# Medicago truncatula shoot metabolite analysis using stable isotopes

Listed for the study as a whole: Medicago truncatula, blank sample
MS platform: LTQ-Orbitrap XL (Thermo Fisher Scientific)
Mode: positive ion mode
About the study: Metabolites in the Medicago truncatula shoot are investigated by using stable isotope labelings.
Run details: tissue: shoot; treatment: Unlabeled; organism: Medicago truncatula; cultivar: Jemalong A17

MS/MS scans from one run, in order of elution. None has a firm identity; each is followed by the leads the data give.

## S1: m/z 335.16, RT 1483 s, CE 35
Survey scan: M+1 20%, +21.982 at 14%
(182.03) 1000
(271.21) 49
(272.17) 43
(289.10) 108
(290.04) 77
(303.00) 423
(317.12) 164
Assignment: Best ion formula, uncertain: C17H23N2O5+. This spectrum alone may not be enough to confirm it.

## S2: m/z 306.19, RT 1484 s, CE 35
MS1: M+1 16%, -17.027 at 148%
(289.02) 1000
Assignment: Best ion formula, uncertain: C14H28NO6+. This spectrum alone may not be enough to confirm it.

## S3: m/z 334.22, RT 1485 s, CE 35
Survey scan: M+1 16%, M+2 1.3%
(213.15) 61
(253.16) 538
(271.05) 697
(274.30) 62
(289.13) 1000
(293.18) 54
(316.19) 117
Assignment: Best ion formula, uncertain: C16H32NO6+. This spectrum alone may not be enough to confirm it.

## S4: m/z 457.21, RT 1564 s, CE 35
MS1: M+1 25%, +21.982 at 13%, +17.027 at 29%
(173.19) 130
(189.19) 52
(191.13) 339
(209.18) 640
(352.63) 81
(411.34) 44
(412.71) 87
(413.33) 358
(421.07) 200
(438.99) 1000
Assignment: Best ion formula, uncertain: C22H33O10+. This spectrum alone may not be enough to confirm it.

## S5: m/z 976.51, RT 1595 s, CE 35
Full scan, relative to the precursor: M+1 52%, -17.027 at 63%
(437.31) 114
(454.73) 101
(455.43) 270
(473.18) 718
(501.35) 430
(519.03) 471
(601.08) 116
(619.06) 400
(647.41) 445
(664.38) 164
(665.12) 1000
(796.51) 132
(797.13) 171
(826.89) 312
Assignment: Best ion formula, uncertain: C47H78NO20+. This spectrum alone may not be enough to confirm it.

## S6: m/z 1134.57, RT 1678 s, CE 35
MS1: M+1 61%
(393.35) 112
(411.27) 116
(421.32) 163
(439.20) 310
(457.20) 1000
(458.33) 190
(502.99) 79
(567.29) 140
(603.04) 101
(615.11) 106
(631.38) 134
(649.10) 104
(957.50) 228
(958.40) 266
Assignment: Best ion formula, uncertain: C54H88NO24+. This spectrum alone may not be enough to confirm it.
Candidates for C54H84O24 [M+NH4]+, with the chance of each: CC1(C)CCC2(C(=O)OC3OC(COC4OC(CO)C(O)C(O)C4O)C(O)C(OC4OC(COC(=O)CC(C)(O)CC(=O)O)C(O)C(O)C4O)C3O)CCC3(C)C(=CCC4C5(C)CCC(O)C(C)(C(=O)O)C5CCC43C)C2C1 (0.12); CC1(C)CCC2(C(=O)OC3OC(COC4OC(COC(=O)CC(C)(O)CC(=O)O)C(O)C(O)C4O)C(O)C(OC4OC(CO)C(O)C(O)C4O)C3O)CCC3(C)C(=CCC4C5(C)CCC(O)C(C)(C(=O)O)C5CCC43C)C2C1 (0.05); CC1(C)CCC2(C(=O)OC3OC(COC4OC(COC(=O)CC(C)(O)CC(=O)O)C(O)C(O)C4O)C(O)C(O)C3O)CCC3(C)C(=CCC4C5(C)CCC(OC6OC(CO)C(O)C(O)C6O)C(C)(C(=O)O)C5CCC43C)C2C1 (0.03); not listed (0.80)

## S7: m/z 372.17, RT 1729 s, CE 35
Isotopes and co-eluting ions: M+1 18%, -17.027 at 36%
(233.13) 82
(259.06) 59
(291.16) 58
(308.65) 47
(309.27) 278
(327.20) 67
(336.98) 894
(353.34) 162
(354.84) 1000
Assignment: Best ion formula, uncertain: C17H26NO8+. This spectrum alone may not be enough to confirm it.

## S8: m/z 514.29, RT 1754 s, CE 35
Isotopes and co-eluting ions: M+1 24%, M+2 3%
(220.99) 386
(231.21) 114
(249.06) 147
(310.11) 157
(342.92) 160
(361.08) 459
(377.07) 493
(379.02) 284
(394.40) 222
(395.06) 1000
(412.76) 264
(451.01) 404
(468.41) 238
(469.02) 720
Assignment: Best ion formula, uncertain: C23H40N5O8+. This spectrum alone may not be enough to confirm it.

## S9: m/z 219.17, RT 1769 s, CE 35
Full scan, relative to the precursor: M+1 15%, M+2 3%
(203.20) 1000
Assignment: Best ion formula, uncertain: C15H23O+. This spectrum alone may not be enough to confirm it.

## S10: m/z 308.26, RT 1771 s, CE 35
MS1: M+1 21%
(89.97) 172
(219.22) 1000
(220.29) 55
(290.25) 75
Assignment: Best ion formula, uncertain: C19H34NO2+. This spectrum alone may not be enough to confirm it.

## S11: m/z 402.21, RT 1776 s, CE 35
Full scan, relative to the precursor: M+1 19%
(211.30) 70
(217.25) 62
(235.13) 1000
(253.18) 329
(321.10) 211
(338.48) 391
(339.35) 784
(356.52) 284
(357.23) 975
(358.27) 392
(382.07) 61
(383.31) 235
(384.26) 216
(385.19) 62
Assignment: Best ion formula, uncertain: C19H32NO8+. This spectrum alone may not be enough to confirm it.

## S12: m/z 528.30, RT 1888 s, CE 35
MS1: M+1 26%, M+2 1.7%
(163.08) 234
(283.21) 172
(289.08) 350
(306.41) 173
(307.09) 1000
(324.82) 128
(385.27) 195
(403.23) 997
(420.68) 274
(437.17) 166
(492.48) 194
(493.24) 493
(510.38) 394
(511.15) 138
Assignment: Best ion formula, uncertain: C24H42N5O8+. This spectrum alone may not be enough to confirm it.

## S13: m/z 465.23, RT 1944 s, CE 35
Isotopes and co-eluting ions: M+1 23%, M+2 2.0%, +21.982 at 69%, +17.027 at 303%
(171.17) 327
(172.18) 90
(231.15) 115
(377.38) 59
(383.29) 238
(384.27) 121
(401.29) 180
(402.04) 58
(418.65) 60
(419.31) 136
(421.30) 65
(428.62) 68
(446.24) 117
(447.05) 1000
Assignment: Best ion formula, uncertain: C22H33N4O7+. This spectrum alone may not be enough to confirm it.

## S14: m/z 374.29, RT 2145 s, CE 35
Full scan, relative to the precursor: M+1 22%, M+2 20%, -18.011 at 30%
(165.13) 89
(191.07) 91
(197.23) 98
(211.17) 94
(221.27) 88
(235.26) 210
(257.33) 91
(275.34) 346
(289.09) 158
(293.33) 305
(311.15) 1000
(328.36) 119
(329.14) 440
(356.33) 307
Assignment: Best ion formula, uncertain: C20H40NO5+. This spectrum alone may not be enough to confirm it.

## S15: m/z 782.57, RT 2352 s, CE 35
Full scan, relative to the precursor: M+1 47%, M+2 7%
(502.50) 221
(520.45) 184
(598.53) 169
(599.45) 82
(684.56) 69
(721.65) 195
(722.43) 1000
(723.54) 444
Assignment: Best ion formula, uncertain: C44H81NO8P+. This spectrum alone may not be enough to confirm it.
